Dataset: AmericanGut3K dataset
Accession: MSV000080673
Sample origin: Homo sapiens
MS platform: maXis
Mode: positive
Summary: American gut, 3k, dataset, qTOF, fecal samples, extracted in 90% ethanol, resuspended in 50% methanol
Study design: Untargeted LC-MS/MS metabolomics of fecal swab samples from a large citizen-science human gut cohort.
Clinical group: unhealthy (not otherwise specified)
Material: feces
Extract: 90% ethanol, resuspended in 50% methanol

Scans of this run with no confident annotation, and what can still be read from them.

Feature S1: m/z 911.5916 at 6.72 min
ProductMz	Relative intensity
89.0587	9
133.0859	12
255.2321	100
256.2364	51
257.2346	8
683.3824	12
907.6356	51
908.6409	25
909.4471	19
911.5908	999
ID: Likely CCCCCCCCCCCCCC(=O)OCCOCCOCCOCCOCCOCCOCCOCCOCCOCCOCCOCCOCCOCCOCCO or a close isomer (C44H88O17, [M+Na]+).

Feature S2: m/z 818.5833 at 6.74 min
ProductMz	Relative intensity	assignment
89.0595	51	C4H9O2+
133.0867	80
177.1122	30
255.2327	999	C16H31O2+
256.2356	151
257.2392	28
801.5574	63	C40H81O15+ (NH3 lost)
818.5838	697	C40H84NO15+ (precursor)
ID: Likely CCCCCCCCCCCCCC(=O)OCCOCCOCCOCCOCCOCCOCCOCCOCCOCCOCCOCCOCCO or a close isomer (C40H80O15, [M+NH4]+). Class: Fatty Acyls.
Chance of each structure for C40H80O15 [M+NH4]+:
- 0.78 CCCCCCCCCCCCCC(=O)OCCOCCOCCOCCOCCOCCOCCOCCOCCOCCOCCOCCOCCO
- 0.22 none of these

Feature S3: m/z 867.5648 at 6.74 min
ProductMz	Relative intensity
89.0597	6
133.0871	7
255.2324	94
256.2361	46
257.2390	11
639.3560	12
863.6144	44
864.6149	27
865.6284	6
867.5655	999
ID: Ion formula probably C42H84NaO16+. This ion alone may not settle the call.

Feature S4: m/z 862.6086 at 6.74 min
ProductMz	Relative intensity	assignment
89.0597	64	C4H9O2+
133.0860	75
255.2325	999	C16H31O2+
256.2368	192
845.5826	26
862.6093	405	C42H88NO16+ (precursor)
ID: Likely CCCCCCCCCCCCCC(=O)OCCOCCOCCOCCOCCOCCOCCOCCOCCOCCOCCOCCOCCOCCO or a close isomer (C42H84O16, [M+NH4]+). Class: Fatty Acyls.
Chance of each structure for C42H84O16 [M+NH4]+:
- 0.78 CCCCCCCCCCCCCC(=O)OCCOCCOCCOCCOCCOCCOCCOCCOCCOCCOCCOCCOCCOCCO
- 0.22 none of these

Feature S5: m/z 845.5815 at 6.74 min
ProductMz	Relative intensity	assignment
89.0600	72	C4H9O2+
133.0859	109
177.1125	44
255.2328	999	C16H31O2+
256.2362	171
387.3094	30
842.5262	26
843.5095	30
845.5834	159	C42H85O16+ (precursor)
ID: Tentatively CCCCCCCCCCCCCC(=O)OCCOCCOCCOCCOCCOCCOCCOCCOCCOCCOCCOCCOCCOCCO or a related isomer (C42H84O16, [M+H]+).
Chance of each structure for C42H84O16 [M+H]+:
- 0.62 CCCCCCCCCCCCCC(=O)OCCOCCOCCOCCOCCOCCOCCOCCOCCOCCOCCOCCOCCOCCO
- 0.38 none of these

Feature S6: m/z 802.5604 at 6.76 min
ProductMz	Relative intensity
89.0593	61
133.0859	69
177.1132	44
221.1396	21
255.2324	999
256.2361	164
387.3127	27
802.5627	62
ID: Low-mass fragments fit 89.0593 C4H9O2+. Formula: undetermined. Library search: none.

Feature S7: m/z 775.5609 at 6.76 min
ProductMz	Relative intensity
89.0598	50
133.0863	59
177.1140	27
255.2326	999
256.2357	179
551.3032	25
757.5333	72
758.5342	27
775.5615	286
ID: Ion formula probably C39H81O14+. What was isolated is the M+2 isotope of that ion.

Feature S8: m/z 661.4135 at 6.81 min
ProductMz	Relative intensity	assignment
255.2313	26	C16H31O2+
256.2355	28
407.1906	12	C18H31O10+
451.2187	16	C20H35O11+
603.4095	77	C32H59O10+ (C2H2O2 lost)
604.4087	20
617.3940	11
658.4782	10
659.4771	8
661.4139	999	C34H61O12+ (precursor)
ID: Ion formula probably C34H61O12+. This scan alone may not settle the call.
Chance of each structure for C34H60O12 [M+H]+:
- 0.10 CCCCCCCC(=O)OCCOCCOCCOCCOCCOCCOCCOCCOCCOCCOc1ccccc1
- 0.08 CCCCCCCOCCOCCOCCOCCOCCOCCOCCOCCOCCOCCOc1ccc(C=O)cc1
- 0.03 CCCCCCCOCCOCCOCCOCCOCCOCCOCCOCCOCCOCCOC(=O)c1ccccc1
- 0.03 CCCCCCCC(=O)c1ccc(OCCOCCOCCOCCOCCOCCOCCOCCOCCOCCO)cc1
- 0.76 none of these
